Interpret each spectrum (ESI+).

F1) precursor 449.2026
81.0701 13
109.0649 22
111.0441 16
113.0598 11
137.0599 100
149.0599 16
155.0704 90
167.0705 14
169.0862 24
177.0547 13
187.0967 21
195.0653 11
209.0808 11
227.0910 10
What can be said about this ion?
Ion C20H33O11+, likely [M+H]+ of C20H32O11; structure open. Estimated probability 0.75. It comes off at 273 s.
Annotated peaks: 227.0910 C11H15O5+; 209.0808 C11H13O4+; 195.0653 C10H11O4+; 187.0967 C9H15O4+; 177.0547 C10H9O3+; 169.0862 C9H13O3+; 167.0705 C9H11O3+; 155.0704 C8H11O3+; 149.0599 C9H9O2+; 137.0599 C8H9O2+; 113.0598 C6H9O2+; 111.0441 C6H7O2+; 109.0649 C7H9O+; 81.0701 C6H9+

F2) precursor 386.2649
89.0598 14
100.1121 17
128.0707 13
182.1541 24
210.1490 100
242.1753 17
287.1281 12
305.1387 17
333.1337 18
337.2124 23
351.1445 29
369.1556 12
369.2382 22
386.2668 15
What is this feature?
Ion C19H36N3O5+, likely [M+H]+ of C19H35N3O5; structure open. Estimated probability 0.76. It comes off at 276 s.
Annotated peaks: 386.2668 C19H36N3O5+ (precursor); 369.2382 C19H33N2O5+ (NH3 lost); 337.2124 C18H29N2O4+ (CH7NO lost); 242.1753 C13H24NO3+; 210.1490 C12H20NO2+; 182.1541 C11H20NO+; 128.0707 C6H10NO2+; 100.1121 C6H14N+

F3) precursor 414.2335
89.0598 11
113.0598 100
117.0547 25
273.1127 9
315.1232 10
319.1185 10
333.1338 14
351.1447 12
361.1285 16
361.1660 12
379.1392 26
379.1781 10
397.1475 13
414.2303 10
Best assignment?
Tentative composition C17H36NO10+. Estimated probability 0.52. It comes off at 292 s.
Annotated peaks: 414.2303 C17H36NO10+ (precursor); 117.0547 C5H9O3+; 113.0598 C6H9O2+; 89.0598 C4H9O2+

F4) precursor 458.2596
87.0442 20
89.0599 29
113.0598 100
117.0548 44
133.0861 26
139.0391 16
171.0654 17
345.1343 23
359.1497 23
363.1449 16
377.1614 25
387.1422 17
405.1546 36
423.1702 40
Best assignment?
Ion C19H40NO11+, likely [M+NH4]+ of C19H36O11; structure open. Much of the strong signal is not assigned to this ion. It comes off at 305 s.

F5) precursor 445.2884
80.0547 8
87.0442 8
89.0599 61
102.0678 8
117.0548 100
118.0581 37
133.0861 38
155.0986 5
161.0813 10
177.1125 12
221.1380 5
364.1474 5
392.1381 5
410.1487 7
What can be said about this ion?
Small ions: 161.0813 C7H13O4+, 133.0861 C6H13O3+, 117.0548 C5H9O3+, 89.0599 C4H9O2+, 87.0442 C4H7O2+. Possible markers: 133.0861 (polyethylene glycol unit), 89.0599 (polyethylene glycol unit). It comes off at 309 s.

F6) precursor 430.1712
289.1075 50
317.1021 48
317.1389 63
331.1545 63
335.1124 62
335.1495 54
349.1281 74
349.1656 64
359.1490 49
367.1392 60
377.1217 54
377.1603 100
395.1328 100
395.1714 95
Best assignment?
Ion C19H28NO10+, likely [M+NH4]+ of C19H24O10; structure open. Estimated probability 0.94. It comes off at 310 s.
Annotated peaks: 367.1392 C18H23O8+ (CH5NO2 lost); 349.1281 C18H21O7+ (CH7NO3 lost); 335.1495 C18H23O6+ (CH5NO4 lost); 335.1124 C17H19O7+ (C2H9NO3 lost); 317.1389 C18H21O5+; 317.1021 C17H17O6+; 289.1075 C16H17O5+

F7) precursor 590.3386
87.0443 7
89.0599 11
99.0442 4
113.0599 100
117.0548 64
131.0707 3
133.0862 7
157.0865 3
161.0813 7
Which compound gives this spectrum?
Ion C25H52NO14+, likely [M+NH4]+ of C25H48O14; structure open. A better scan would help confirm this. Estimated probability 0.90. It comes off at 331 s.
Annotated peaks: 161.0813 C7H13O4+; 133.0862 C6H13O3+; 117.0548 C5H9O3+; 113.0599 C6H9O2+; 99.0442 C5H7O2+; 89.0599 C4H9O2+; 87.0443 C4H7O2+

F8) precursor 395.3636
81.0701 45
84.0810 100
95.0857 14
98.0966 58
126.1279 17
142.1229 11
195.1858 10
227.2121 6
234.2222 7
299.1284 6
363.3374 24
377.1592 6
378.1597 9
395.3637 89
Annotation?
Ion C24H47N2O2+, likely [M+H]+ of C24H46N2O2; structure open. Estimated probability 0.89. It comes off at 340 s.
Annotated peaks: 395.3637 C24H47N2O2+ (precursor); 363.3374 C23H43N2O+ (CH4O lost); 234.2222 C16H28N+; 227.2121 C13H27N2O+; 195.1858 C12H23N2+; 142.1229 C8H16NO+; 126.1279 C8H16N+; 98.0966 C6H12N+; 95.0857 C7H11+; 84.0810 C5H10N+; 81.0701 C6H9+

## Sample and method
Source given for the study: Ocean Environmental Samples
Mass spectrometer: Q Exactive
Method: Q Exactive
Data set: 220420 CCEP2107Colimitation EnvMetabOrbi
